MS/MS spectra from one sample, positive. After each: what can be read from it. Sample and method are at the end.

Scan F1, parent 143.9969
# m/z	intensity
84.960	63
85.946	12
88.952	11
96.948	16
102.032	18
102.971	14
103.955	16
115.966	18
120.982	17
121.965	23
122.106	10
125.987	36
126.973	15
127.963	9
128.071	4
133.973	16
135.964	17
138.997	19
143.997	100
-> Reads as inorganic or metal-containing ion. This scan alone may not settle the call. (p = 0.77). Retention 598 s.

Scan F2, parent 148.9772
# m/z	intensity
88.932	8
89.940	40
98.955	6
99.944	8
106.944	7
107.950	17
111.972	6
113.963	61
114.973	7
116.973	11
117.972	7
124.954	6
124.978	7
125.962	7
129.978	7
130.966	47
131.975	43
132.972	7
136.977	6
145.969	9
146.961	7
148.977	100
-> Reads as inorganic or metal-containing ion. (p = 0.80). Retention 601 s.

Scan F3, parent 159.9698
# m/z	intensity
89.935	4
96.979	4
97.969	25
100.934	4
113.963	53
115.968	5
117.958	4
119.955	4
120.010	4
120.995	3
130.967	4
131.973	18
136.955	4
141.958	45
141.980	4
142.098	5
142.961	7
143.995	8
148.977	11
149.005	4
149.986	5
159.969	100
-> Reads as inorganic or metal-containing ion. (p = 0.80). Retention 601 s.

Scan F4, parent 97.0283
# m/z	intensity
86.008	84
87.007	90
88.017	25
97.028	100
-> Best ion formula, uncertain: C5H5O2+. This scan alone may not settle the call. Retention 600 s.

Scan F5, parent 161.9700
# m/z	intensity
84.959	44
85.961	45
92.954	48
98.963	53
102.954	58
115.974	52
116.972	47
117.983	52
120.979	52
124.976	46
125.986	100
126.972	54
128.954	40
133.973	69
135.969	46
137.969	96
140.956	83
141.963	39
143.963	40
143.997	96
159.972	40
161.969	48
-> Reads as inorganic or metal-containing ion. This scan alone may not settle the call. (p = 0.78). Retention 600 s.

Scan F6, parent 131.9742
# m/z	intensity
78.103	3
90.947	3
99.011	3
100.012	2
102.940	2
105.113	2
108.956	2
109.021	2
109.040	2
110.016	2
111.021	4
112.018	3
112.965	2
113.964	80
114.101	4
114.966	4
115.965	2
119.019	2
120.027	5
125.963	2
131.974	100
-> Reads as inorganic or metal-containing ion. (p = 0.80). Retention 601 s.

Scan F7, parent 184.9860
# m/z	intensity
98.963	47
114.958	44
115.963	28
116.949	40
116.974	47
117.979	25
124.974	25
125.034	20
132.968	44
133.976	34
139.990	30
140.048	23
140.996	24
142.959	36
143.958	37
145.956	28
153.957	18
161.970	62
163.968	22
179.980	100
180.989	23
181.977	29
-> Reads as inorganic or metal-containing ion. This scan alone may not settle the call. (p = 0.78). Retention 599 s.

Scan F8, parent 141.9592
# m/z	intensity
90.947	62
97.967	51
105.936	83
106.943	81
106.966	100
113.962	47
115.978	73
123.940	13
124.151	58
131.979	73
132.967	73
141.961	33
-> Reads as inorganic or metal-containing ion. This scan alone may not settle the call. (p = 0.76). Retention 601 s.

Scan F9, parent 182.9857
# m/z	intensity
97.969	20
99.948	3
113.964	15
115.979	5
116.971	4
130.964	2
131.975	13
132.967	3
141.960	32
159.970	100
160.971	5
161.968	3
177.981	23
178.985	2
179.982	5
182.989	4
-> Reads as inorganic or metal-containing ion. (p = 0.80). Retention 600 s.

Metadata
Species: Homo sapiens
Acquired on: maXis
Time: week 1.5
Material: skin swab, Foot
Clinical group: healthy
Treatment: no beauty products
Method: C18 positive ESI, maXis Q-TOF
Title: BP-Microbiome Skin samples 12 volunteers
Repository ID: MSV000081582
